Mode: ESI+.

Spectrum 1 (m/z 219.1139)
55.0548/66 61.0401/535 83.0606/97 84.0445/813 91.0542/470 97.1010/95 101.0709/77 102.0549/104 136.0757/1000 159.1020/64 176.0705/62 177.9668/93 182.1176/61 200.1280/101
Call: C12H15N2O2+; most likely C12H14N2O2 as [M+H]+. No structure assigned. Class: Benzene and substituted derivatives. It comes off at 1.6 min.
Peak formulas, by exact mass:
- 176.0705: C10H10NO2+ (C2H5N lost)
- 136.0757: C8H10NO+ (C4H5NO lost)
- 102.0549: C4H8NO2+
- 101.0709: C4H9N2O+
- 91.0542: C7H7+
- 84.0445: C4H6NO+
- 83.0606: C4H7N2+
- 55.0548: C4H7+

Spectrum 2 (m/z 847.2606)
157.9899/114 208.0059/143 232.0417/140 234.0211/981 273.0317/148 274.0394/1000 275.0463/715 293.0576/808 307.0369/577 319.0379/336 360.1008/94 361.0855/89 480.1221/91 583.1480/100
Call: [2M+Na]+ of C15H20N6O8; best candidate, uncertain: N6-Threonylcarbamoyladenosine, CC(O)C(NC(=O)Nc1ncnc2c1ncn2C1OC(CO)C(O)C1O)C(=O)O. Class: Purine nucleosides. Another ion of the same compound would help confirm this. It comes off at 1.6 min.

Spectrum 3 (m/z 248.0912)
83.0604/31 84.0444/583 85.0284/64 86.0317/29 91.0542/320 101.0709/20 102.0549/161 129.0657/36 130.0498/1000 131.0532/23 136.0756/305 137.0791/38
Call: Tentatively N-Phenylacetylglutamic acid, O=C(O)CCC(NC(=O)Cc1ccccc1)C(=O)O or a related isomer (C13H15NO5, [M+H-H2O]+). Class: Carboxylic acids and derivatives. It comes off at 1.6 min.
Ranked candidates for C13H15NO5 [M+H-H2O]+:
- N-Phenylacetylglutamic acid, O=C(O)CCC(NC(=O)Cc1ccccc1)C(=O)O 0.45
- not listed 0.55
Peak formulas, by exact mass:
- 136.0756: C8H10NO+
- 130.0498: C5H8NO3+
- 102.0549: C4H8NO2+
- 91.0542: C7H7+
- 85.0284: C4H5O2+
- 84.0444: C4H6NO+

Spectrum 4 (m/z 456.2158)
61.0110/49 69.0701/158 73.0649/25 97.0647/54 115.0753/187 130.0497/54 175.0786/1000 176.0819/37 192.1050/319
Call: Ranked ion formulas (unconfirmed): C21H34N3O6S+ 0.68. If right, neutral C21H33N3O6S, [M+H]+. Under C21H34N3O6S+: fragments: 192.1050 C8H18NO2S+, 175.0786 C8H15O2S+, 130.0497 C5H8NO3+, 115.0753 C6H11O2+, 97.0647 C6H9O+, 69.0701 C5H9+, 61.0110 C2H5S+. It comes off at 1.7 min.

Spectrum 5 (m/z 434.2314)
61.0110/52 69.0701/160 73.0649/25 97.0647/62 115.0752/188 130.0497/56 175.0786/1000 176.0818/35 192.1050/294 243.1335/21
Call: Ranked ion formulas (unconfirmed): C19H36N3O6S+ 0.66. If right, neutral C19H35N3O6S, [M+H]+. Under C19H36N3O6S+: peaks explained: 192.1050 C8H18NO2S+, 175.0786 C8H15O2S+, 130.0497 C5H8NO3+, 115.0752 C6H11O2+, 97.0647 C6H9O+, 69.0701 C5H9+, 61.0110 C2H5S+. It comes off at 1.7 min.

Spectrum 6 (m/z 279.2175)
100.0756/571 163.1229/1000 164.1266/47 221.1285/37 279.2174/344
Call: Ion formula probably C15H27N4O+. It comes off at 1.6 min.
Peak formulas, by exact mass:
- 279.2174: precursor
- 163.1229: C10H15N2+
- 100.0756: C5H10NO+

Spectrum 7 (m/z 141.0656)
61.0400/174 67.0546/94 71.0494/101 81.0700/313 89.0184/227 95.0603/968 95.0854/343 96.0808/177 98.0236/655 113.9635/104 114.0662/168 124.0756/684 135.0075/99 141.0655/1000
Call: C6H9N2O2+; most likely C6H8N2O2 as [M+H]+. No structure assigned. It comes off at 1.7 min.

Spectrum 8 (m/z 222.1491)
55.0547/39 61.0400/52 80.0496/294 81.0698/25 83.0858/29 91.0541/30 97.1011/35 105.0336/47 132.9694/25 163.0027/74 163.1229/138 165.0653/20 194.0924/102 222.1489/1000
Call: [M]+ of C13H20NO2, probably 8-pyridin-1-ium-1-yloctanoic acid, O=C(O)CCCCCCC[n+]1ccccc1. It comes off at 1.7 min.
Ranked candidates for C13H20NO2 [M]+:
- 8-pyridin-1-ium-1-yloctanoic acid, O=C(O)CCCCCCC[n+]1ccccc1 0.73
- not listed 0.27
Peak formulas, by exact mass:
- 222.1489: precursor
- 105.0336: C7H5O+
- 97.1011: C7H13+
- 91.0541: C7H7+
- 83.0858: C6H11+
- 81.0698: C6H9+
- 80.0496: C5H6N+
- 55.0547: C4H7+

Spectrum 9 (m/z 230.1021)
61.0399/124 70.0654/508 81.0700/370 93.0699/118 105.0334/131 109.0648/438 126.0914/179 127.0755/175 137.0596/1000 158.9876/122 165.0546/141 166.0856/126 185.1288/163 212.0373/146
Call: Tentatively the lipid FA 8:2;O2 amide of glycine (C10H15NO5, [M+H]+). It comes off at 1.7 min.
Peak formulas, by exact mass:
- 166.0856: C9H12NO2+ (CH2O2 + H2O lost)
- 165.0546: C9H9O3+ (CH7NO2 lost)
- 137.0596: C8H9O2+ (C2H7NO3 lost)
- 127.0755: C7H11O2+
- 126.0914: C7H12NO+
- 109.0648: C7H9O+
- 105.0334: C7H5O+
- 93.0699: C7H9+
- 81.0700: C6H9+
- 70.0654: C4H8N+

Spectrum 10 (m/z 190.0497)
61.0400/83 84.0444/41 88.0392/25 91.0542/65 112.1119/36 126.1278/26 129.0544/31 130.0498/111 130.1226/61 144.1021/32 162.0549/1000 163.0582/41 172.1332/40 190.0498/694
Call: C10H8NO3+; most likely C10H7NO3 as [M+H]+. No structure assigned. It comes off at 1.6 min.
Ranked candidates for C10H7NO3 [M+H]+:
- Kynurenic acid, O=C(O)c1cc(=O)c2ccccc2[nH]1 0.35
- 8-hydroxy-2-quinolinecarboxylic acid, O=C(O)c1ccc2cccc(O)c2n1 0.04
- not listed 0.61
Peak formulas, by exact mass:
- 190.0498: precursor
- 162.0549: C9H8NO2+ (CO lost)
- 91.0542: C7H7+ (C3HNO3 lost)

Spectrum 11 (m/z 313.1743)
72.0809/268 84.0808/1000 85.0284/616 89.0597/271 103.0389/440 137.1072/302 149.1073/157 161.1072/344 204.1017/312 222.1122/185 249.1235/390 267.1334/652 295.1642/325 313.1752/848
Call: Ion formula probably C15H25N2O5+. It comes off at 1.7 min.
Ranked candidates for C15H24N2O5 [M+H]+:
- CC(=O)Nc1cc(C)c(C)cc1NCC(O)C(O)C(O)CO (in silico) 0.13
- not listed 0.87
Peak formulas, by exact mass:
- 313.1752: precursor
- 295.1642: C15H23N2O4+ (H2O lost)
- 267.1334: C13H19N2O4+ (C2H6O lost)
- 249.1235: C13H17N2O3+ (C2H8O2 lost)
- 222.1122: C12H16NO3+ (C3H9NO2 lost)
- 204.1017: C12H14NO2+
- 161.1072: C10H13N2+
- 149.1073: C9H13N2+
- 137.1072: C8H13N2+
- 103.0389: C4H7O3+
- 89.0597: C4H9O2+
- 85.0284: C4H5O2+
- 84.0808: C5H10N+
- 72.0809: C4H10N+

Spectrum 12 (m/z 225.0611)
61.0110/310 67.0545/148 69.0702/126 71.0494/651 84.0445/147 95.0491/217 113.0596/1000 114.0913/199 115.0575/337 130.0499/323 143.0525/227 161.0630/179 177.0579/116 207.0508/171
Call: C8H17O3S2+; most likely C8H16O3S2 as [M+H]+. No structure assigned. It comes off at 1.6 min.
Peak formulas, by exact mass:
- 207.0508: C8H15O2S2+ (H2O lost)
- 177.0579: C7H13O3S+ (CH4S lost)
- 161.0630: C7H13O2S+ (CH4OS lost)
- 143.0525: C7H11OS+ (CH6O2S lost)
- 115.0575: C6H11S+
- 113.0596: C6H9O2+
- 95.0491: C6H7O+
- 71.0494: C4H7O+
- 69.0702: C5H9+
- 67.0545: C5H7+
- 61.0110: C2H5S+

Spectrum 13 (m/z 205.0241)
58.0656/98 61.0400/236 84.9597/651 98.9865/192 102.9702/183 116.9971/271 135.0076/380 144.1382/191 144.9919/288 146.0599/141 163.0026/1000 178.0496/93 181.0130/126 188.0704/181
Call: Likely calcium adduct ion: CaC3H9N4O4+. It comes off at 1.7 min.

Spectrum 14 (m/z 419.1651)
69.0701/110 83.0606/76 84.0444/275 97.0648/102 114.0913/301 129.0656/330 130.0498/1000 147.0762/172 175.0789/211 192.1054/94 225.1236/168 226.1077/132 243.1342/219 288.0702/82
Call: Ion formula probably C17H27N2O10+. Another ion of the same compound would help confirm this. It comes off at 1.7 min.
Peak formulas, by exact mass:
- 288.0702: C11H14NO8+
- 243.1342: C11H19N2O4+
- 226.1077: C11H16NO4+
- 225.1236: C11H17N2O3+
- 147.0762: C5H11N2O3+
- 130.0498: C5H8NO3+
- 129.0656: C5H9N2O2+
- 114.0913: C6H12NO+
- 97.0648: C6H9O+
- 84.0444: C4H6NO+
- 83.0606: C4H7N2+
- 69.0701: C5H9+

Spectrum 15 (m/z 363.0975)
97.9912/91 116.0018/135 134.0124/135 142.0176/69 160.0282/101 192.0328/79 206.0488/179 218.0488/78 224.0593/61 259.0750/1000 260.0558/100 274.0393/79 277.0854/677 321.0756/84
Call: Likely calcium adduct ion: CaC14H19N4O5+. It comes off at 1.6 min.

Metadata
Source: Homo sapiens
Mass spectrometer: Q Exactive
Preparation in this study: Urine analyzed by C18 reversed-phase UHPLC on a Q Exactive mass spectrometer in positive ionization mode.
Sample: method: C18 RP-UHPLC positive mode, Q Exactive; clinical group: type 1 diabetes; material: urine
Dataset: SEED Grants - - Urine
Keywords: GNPS, Urine, SEED Grants, Metabolomics
Accession: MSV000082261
